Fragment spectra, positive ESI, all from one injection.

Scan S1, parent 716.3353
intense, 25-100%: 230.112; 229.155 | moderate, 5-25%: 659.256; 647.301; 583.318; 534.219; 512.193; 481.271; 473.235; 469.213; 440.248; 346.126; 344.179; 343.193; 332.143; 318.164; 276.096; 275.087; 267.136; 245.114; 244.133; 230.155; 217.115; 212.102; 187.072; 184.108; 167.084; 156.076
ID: Low-mass fragments fit 156.076 C6H10N3O2+. Candidate ion formulas, none certain: C34H51N3NaO12+ 0.38. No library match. Observed at 357 s.

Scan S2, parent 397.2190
intense, 25-100%: 249.098 [C13H15NO4+•]; 223.155 [C11H19N4O+]; 221.103 [C10H13N4O2+]; 178.133 [C10H16N3+]; 176.081 [C9H10N3O+]; 110.071 [C5H8N3+] | moderate, 5-25%: 395.166; 267.110; 260.161; 251.149 [C12H19N4O2+]; 250.100; 224.157; 222.106; 206.129 [C11H16N3O+]; 204.075 [C10H10N3O2+]; 166.061 [C7H8N3O2+]; 156.076 [C6H10N3O2+]; 147.075 [C5H11N2O3+]; 138.066 [C6H8N3O+]; 130.049 [C5H8NO3+] | faint, 0-5%: 397.219 [C17H29N6O5+ precursor]; 299.127; 251.102; 209.095; 205.077; 179.134; 177.084; 111.072
ID: [M+H]+ of C17H28N6O5; a weak lead is CC(C)CC(NC(=O)C(N)Cc1cnc[nH]1)C(=O)NC(CCC(N)=O)C(=O)O or something close to it. Observed at 65 s.
Candidates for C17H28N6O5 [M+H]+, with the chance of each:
CC(C)CC(NC(=O)C(N)Cc1cnc[nH]1)C(=O)NC(CCC(N)=O)C(=O)O (9%)
CCC(C)C(NC(=O)C(N)Cc1cnc[nH]1)C(=O)NC(CCC(N)=O)C(=O)O (4%)
something else (87%)

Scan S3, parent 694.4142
intense, 25-100%: 244.129 | moderate, 5-25%: 440.250; 352.223 [C19H26N7+]; 255.169 [C13H23N2O3+]; 245.131; 197.128 [C10H17N2O2+]; 169.133 [C9H17N2O+]; 147.076 [C5H11N2O3+] | faint, 0-5%: 622.029; 553.329; 473.279; 451.292; 441.248; 353.226; 343.198; 310.215; 282.217; 256.173; 230.117; 229.154; 227.102; 226.119; 211.143; 183.150; 170.136; 130.050
ID: Likely formula C33H55N7O9 ([M+H]+, ion C33H56N7O9+). Observed at 345 s.

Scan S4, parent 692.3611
intense, 25-100%: 692.364 [C35H51N5NaO8+ precursor]; 579.278 | moderate, 5-25%: 581.276; 580.271 [C28H39N5NaO7+]; 533.266 [C25H40N3NaO8+•]; 495.259; 449.202; 437.200; 433.217; 432.207; 378.098; 332.141; 314.134; 314.103 [C18H12N5O+]; 245.106 [C17H13N2+]; 244.128 [C10H18N3O4+]; 235.097 [C14H11N4+]; 229.151 [C9H22N2NaO3+]; 201.126 [C14H17O+]; 187.110 [C13H15O+]; 120.080 [C8H10N+] | faint, 0-5%: 534.218 [C27H33N3NaO7+]; 496.250 [C24H35N5NaO5+]; 322.154; 279.150; 214.079 [C6H13N3NaO4+]; 211.146 [C16H19+]; 200.135
ID: Likely formula C35H51N5O8 ([M+Na]+, ion C35H51N5NaO8+). This ion alone may not settle the call. Observed at 462 s.

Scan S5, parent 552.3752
intense, 25-100%: 230.113 [C9H16N3O4+]; 229.154 [C11H21N2O3+]; 211.144 [C11H19N2O2+]; 183.149 [C10H19N2O+] | moderate, 5-25%: 324.228 [C17H30N3O3+]; 231.115; 230.157; 213.087 [C9H13N2O4+]; 212.147 | faint, 0-5%: 552.373 [C28H50N5O6+ precursor]; 439.287; 421.277; 343.196; 342.238; 326.207; 306.217 [C17H28N3O2+]; 255.169; 215.138; 214.092; 212.103; 197.128; 184.151; 183.113; 136.076; 133.060 [C4H9N2O3+]; 126.055; 120.080; 116.070
ID: Likely formula C28H49N5O6 ([M+H]+, ion C28H50N5O6+). Observed at 304 s.
Candidates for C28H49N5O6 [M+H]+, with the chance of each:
CC(C)CC(N)C(=O)N1CCCC1C(=O)NC(CC(C)C)C(=O)N1CCCC1C(=O)NC(CC(C)C)C(=O)O (11%)
CCC(C)C(N)C(=O)N1CCCC1C(=O)NC(C(=O)N1CCCC1C(=O)NC(C(=O)O)C(C)CC)C(C)CC (in silico) (4%)
something else (85%)

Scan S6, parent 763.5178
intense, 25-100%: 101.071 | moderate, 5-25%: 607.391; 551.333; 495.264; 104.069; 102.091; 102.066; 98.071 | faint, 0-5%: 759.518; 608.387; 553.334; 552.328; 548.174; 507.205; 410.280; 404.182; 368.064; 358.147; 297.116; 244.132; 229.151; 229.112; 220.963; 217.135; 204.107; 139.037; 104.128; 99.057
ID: Low-mass fragments fit 102.091 C5H12NO+, 101.071 C4H9N2O+. No formula scored well. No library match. Observed at 585 s.

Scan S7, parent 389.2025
intense, 25-100%: 259.091 [C10H15N2O6+]; 258.108 [C10H16N3O5+]; 241.079; 208.098 [C14H12N2+•]; 148.061; 129.102 [C6H13N2O+]; 110.071 [C5H8N3+] | moderate, 5-25%: 276.164; 276.119; 260.097; 240.137 [C14H16N4+•]; 231.099; 225.126 [C14H15N3+•]; 215.136; 212.104 [C11H16O4+•]; 209.127 [C11H17N2O2+]; 205.080; 201.086 [C8H13N2O4+]; 197.095 [C14H13O+]; 183.111 [C9H15N2O2+]; 155.080 [C7H11N2O2+]; 143.117 [C7H15N2O+]; 131.118; 130.050 [C5H8NO3+]; 124.041; 116.072; 115.087 [C5H11N2O+]; 112.077
ID: Ion formula probably C16H29N4O7+. Observed at 113 s.
Candidates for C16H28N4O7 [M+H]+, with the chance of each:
Ile-Gln-Glu, CCC(C)C(N)C(=O)NC(CCC(N)=O)C(=O)NC(CCC(=O)O)C(=O)O (11%)
Leu-Gln-Glu, CC(C)CC(N)C(=O)NC(CCC(N)=O)C(=O)NC(CCC(=O)O)C(=O)O (8%)
something else (81%)

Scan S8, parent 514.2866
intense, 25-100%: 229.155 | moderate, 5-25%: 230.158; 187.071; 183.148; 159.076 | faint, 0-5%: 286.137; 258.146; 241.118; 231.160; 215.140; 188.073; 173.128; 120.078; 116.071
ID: Composition C23H40N5O8+; not identified further. Observed at 282 s.

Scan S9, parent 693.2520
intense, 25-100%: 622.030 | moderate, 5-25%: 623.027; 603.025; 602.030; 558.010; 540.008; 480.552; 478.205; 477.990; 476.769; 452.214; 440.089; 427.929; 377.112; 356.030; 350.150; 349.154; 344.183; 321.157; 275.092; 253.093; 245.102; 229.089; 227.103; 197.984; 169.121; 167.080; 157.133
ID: Low-mass fragments fit 169.121 C10H17O2+, 157.133 C8H17N2O+. No formula scored well. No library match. Observed at 828 s.

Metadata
Source: Staphylococcus aureus
Mass spectrometer: maXis
Sample: medium: BHI broth, anaerobic; time: day 11; material: culture supernatant; extract: methanol-water (4:1); strain: JE2; treatment: monoculture
Study: C.acnes and S.aureus BHI coculture
Keywords: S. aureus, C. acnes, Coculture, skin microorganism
